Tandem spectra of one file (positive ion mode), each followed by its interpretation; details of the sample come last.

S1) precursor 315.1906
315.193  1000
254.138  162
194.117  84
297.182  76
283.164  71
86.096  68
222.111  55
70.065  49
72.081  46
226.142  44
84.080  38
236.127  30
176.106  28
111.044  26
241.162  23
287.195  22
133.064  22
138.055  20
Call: Mass differences fit CO to 287.195, CH4O to 283.164. Low-mass fragments fit 138.055 C7H8NO2+, 111.044 C6H7O2+, 86.096 C5H12N+, 84.080 C5H10N+, 72.081 C4H10N+, 70.065 C4H8N+. Eluted at 3.9 min.

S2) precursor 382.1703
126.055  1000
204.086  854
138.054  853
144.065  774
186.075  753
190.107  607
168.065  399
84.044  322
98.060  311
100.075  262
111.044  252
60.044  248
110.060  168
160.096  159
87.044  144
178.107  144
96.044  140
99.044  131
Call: [M+H]+ of C15H27NO10; a weak lead is alpha-Fucp-(1->3)-GlcpNAcOMe, COC1OC(CO)C(O)C(OC2OC(C)C(O)C(O)C2O)C1NC(C)=O or something close to it. Likely class: Organooxygen compounds. Estimated probability 0.51. Eluted at 2.3 min.
Peak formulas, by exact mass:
- 60.044: C2H6NO+
- 84.044: C4H6NO+
- 87.044: C4H7O2+
- 96.044: C5H6NO+
- 98.060: C5H8NO+
- 99.044: C5H7O2+
- 100.075: C5H10NO+
- 110.060: C6H8NO+
- 111.044: C6H7O2+
- 126.055: C6H8NO2+
- 138.054: C7H8NO2+
- 144.065: C6H10NO3+
- 160.096: C7H14NO3+
- 168.065: C8H10NO3+
- 178.107: C7H16NO4+
- 186.075: C8H12NO4+
- 190.107: C8H16NO4+
- 204.086: C8H14NO5+

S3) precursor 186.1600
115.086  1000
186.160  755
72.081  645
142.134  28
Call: Tentative composition C9H20N3O+. Estimated probability 0.56. Eluted at 1.1 min.
Peak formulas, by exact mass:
- 72.081: C4H10N+
- 115.086: C5H11N2O+
- 186.160: C9H20N3O+ precursor

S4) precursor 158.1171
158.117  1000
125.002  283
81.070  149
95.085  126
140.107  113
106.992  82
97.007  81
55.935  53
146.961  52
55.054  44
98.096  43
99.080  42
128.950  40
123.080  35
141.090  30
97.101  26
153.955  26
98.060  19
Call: The ion is C8H16NO2+. Eluted at 4.1 min.

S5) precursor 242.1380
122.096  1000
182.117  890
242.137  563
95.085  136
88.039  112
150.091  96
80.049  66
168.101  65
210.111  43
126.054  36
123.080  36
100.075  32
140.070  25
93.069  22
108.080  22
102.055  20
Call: Tentatively C=C(C)C1CNC(C(=O)OC)C1CC(=O)OC (C12H19NO4, [M+H]+). Likely class: Carboxylic acids and derivatives. Estimated probability 0.51. Eluted at 4.3 min.
Peak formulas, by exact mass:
- 80.049: C5H6N+
- 88.039: C3H6NO2+
- 95.085: C7H11+
- 122.096: C8H12N+
- 150.091: C9H12NO+
- 168.101: C9H14NO2+
- 182.117: C10H16NO2+
- 210.111: C11H16NO3+
- 242.137: C12H20NO4+ precursor
Candidates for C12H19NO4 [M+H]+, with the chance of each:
- C=C(C)C1CNC(C(=O)OC)C1CC(=O)OC (0.51)
- other (0.49)

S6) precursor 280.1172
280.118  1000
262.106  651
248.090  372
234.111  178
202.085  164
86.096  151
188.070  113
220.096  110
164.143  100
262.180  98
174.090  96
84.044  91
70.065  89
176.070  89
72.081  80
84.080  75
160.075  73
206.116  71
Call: The ion is C14H18NO5+. Estimated probability 1.00. Eluted at 3.5 min.
Peak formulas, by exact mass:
- 70.065: C4H8N+
- 72.081: C4H10N+
- 84.044: C4H6NO+
- 84.080: C5H10N+
- 86.096: C5H12N+
- 160.075: C10H10NO+
- 164.143: C11H18N+
- 174.090: C11H12NO+
- 176.070: C10H10NO2+
- 188.070: C11H10NO2+
- 202.085: C12H12NO2+
- 206.116: C12H16NO2+
- 220.096: C12H14NO3+
- 234.111: C13H16NO3+
- 280.118: C14H18NO5+ precursor

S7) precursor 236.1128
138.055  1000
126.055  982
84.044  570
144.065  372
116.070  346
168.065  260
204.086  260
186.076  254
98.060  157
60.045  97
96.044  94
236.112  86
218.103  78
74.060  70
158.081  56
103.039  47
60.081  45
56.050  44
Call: [M+H]+ of C9H17NO6; probably Methyl 2-acetamido-2-deoxy-glucopyranoside, COC1OC(CO)C(O)C(O)C1NC(C)=O or a near isomer. Likely class: Organooxygen compounds. Estimated probability 0.76. Eluted at 1.6 min.
Peak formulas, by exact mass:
- 56.050: C3H6N+
- 60.045: C2H6NO+
- 60.081: C3H10N+
- 74.060: C3H8NO+
- 84.044: C4H6NO+
- 96.044: C5H6NO+
- 98.060: C5H8NO+
- 103.039: C4H7O3+
- 116.070: C5H10NO2+
- 126.055: C6H8NO2+
- 138.055: C7H8NO2+
- 144.065: C6H10NO3+
- 158.081: C7H12NO3+
- 168.065: C8H10NO3+
- 186.076: C8H12NO4+
- 204.086: C8H14NO5+
- 236.112: C9H18NO6+ precursor

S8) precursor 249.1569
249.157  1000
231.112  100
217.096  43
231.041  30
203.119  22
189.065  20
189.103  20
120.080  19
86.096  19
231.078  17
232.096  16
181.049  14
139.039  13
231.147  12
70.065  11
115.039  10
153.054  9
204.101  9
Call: The ion is C12H22N2NaO2+. This ion alone may not settle the call. Eluted at 3.4 min.

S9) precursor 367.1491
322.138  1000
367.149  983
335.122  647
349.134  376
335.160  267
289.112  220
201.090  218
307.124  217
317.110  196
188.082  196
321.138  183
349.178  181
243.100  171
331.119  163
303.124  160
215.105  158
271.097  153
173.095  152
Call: Tentative composition C17H23N2O7+. Eluted at 4.8 min.

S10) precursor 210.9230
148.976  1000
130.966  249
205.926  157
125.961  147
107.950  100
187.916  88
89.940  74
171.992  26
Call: Reads as inorganic or metal-containing ion. Estimated probability 0.80. Eluted at 1.5 min.

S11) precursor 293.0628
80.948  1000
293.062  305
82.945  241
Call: Reads as inorganic or metal-containing ion. Estimated probability 0.65. Eluted at 1.2 min.

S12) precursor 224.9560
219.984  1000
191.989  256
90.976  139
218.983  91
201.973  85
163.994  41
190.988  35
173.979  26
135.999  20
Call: Reads as inorganic or metal-containing ion. Estimated probability 0.80. Eluted at 1.1 min.

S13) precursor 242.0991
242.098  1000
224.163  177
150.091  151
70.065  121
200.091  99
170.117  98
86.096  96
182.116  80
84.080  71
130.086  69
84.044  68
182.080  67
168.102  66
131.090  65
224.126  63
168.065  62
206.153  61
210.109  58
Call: Tentative composition C9H17NNaO5+. This ion alone may not settle the call. Estimated probability 0.59. Eluted at 3.7 min.
Peak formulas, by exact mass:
- 70.065: C4H8N+
- 84.044: C4H6NO+
- 84.080: C5H10N+
- 86.096: C5H12N+
- 130.086: C6H12NO2+
- 150.091: C9H12NO+
- 168.065: C8H10NO3+
- 168.102: C9H14NO2+
- 182.080: C9H12NO3+
- 200.091: C9H14NO4+
- 242.098: C9H17NNaO5+ precursor

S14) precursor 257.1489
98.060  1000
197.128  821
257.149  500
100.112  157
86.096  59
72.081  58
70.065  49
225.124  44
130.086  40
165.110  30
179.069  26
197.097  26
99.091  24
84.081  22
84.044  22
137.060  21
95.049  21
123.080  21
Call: Tentative composition C12H21N2O4+. Estimated probability 0.77. Eluted at 4.2 min.
Peak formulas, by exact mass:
- 70.065: C4H8N+
- 72.081: C4H10N+
- 86.096: C5H12N+
- 98.060: C5H8NO+
- 100.112: C6H14N+
- 197.128: C10H17N2O2+
- 257.149: C12H21N2O4+ precursor

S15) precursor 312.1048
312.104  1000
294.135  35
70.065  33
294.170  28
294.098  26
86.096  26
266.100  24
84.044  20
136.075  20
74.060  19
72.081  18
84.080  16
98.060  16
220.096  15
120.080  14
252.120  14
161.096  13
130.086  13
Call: Tentative composition C12H19NNaO7+. This ion alone may not settle the call. Estimated probability 0.76. Eluted at 3.5 min.
Peak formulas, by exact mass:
- 70.065: C4H8N+
- 72.081: C4H10N+
- 74.060: C3H8NO+
- 84.044: C4H6NO+
- 84.080: C5H10N+
- 86.096: C5H12N+
- 98.060: C5H8NO+
- 120.080: C8H10N+
- 130.086: C6H12NO2+
- 136.075: C8H10NO+
- 161.096: C11H13O+
- 220.096: C12H14NO3+
- 266.100: C11H17NNaO5+
- 312.104: C12H19NNaO7+ precursor

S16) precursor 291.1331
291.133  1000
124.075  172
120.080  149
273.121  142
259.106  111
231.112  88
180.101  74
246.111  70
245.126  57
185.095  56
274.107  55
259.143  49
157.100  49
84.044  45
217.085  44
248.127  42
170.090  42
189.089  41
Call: Tentative composition C15H19N2O4+. Estimated probability 0.68. Eluted at 4.7 min.
Peak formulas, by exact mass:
- 84.044: C4H6NO+
- 120.080: C8H10N+
- 124.075: C7H10NO+
- 157.100: C12H13+
- 180.101: C10H14NO2+
- 185.095: C13H13O+
- 217.085: C13H13O3+
- 231.112: C13H15N2O2+
- 246.111: C14H16NO3+
- 248.127: C14H18NO3+
- 259.106: C14H15N2O3+
- 274.107: C15H16NO4+
- 291.133: C15H19N2O4+ precursor

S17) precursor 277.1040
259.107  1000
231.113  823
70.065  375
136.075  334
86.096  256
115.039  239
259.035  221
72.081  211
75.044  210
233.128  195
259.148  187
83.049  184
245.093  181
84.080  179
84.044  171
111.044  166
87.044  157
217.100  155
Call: Low-mass fragments fit 136.075 C8H10NO+, 115.039 C5H7O3+, 111.044 C6H7O2+, 87.044 C4H7O2+, 86.096 C5H12N+, 84.080 C5H10N+, 84.044 C4H6NO+, 83.049 C5H7O+, 75.044 C3H7O2+, 72.081 C4H10N+, 70.065 C4H8N+. Eluted at 3.2 min.

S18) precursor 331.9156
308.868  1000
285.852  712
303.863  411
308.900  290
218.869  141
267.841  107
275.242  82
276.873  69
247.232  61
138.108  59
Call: Reads as inorganic or metal-containing ion. Estimated probability 0.80. Eluted at 0.9 min.

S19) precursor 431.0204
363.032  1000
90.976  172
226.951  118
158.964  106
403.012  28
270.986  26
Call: Reads as inorganic or metal-containing ion. This scan alone may not settle the call. Estimated probability 0.78. Eluted at 1.2 min.

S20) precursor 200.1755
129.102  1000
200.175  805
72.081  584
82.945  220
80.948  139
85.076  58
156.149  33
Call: The ion is C10H22N3O+. This scan alone may not settle the call. Estimated probability 0.95. Eluted at 1.2 min.
Peak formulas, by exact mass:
- 72.081: C4H10N+
- 85.076: C4H9N2+
- 129.102: C6H13N2O+
- 200.175: C10H22N3O+ precursor

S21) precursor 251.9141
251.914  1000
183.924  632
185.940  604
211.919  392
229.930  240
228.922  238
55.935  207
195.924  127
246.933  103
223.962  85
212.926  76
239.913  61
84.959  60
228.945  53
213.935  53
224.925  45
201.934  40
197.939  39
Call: Reads as inorganic or metal-containing ion. Estimated probability 0.80. Eluted at 1.1 min.

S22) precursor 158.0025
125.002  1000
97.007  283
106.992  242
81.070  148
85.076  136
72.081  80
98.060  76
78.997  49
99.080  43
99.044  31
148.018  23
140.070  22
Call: No confident match or formula. Eluted at 2.7 min.

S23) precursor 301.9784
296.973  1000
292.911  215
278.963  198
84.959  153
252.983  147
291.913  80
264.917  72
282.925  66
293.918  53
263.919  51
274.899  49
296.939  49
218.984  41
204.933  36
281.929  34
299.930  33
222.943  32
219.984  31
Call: Reads as inorganic or metal-containing ion. Estimated probability 0.80. Eluted at 1.1 min.

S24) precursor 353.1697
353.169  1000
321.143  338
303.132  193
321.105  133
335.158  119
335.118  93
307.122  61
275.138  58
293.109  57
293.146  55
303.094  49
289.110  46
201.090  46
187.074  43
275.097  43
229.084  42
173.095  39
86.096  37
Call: Tentative composition C17H25N2O6+. Estimated probability 0.72. Eluted at 4.5 min.
Peak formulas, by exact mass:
- 86.096: C5H12N+
- 173.095: C12H13O+
- 187.074: C12H11O2+
- 201.090: C13H13O2+
- 275.138: C15H19N2O3+
- 303.132: C16H19N2O4+
- 321.143: C16H21N2O5+
- 353.169: C17H25N2O6+ precursor

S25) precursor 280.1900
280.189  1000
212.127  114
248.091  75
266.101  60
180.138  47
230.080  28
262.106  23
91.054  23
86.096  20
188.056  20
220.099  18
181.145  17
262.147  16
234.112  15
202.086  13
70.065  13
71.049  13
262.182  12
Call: Tentative composition C16H26NO3+. Eluted at 4.2 min.

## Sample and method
Source given for the study: environmental samples
Study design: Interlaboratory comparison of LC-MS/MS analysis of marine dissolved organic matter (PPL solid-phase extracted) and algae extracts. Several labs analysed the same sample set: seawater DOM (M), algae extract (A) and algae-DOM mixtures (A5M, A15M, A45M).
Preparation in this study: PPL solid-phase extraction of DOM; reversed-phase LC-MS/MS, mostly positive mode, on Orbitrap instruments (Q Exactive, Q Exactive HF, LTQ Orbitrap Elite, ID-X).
Extract: PPL solid-phase extraction
Material: algae extract 45% in marine DOM
Method: laboratory 16
Data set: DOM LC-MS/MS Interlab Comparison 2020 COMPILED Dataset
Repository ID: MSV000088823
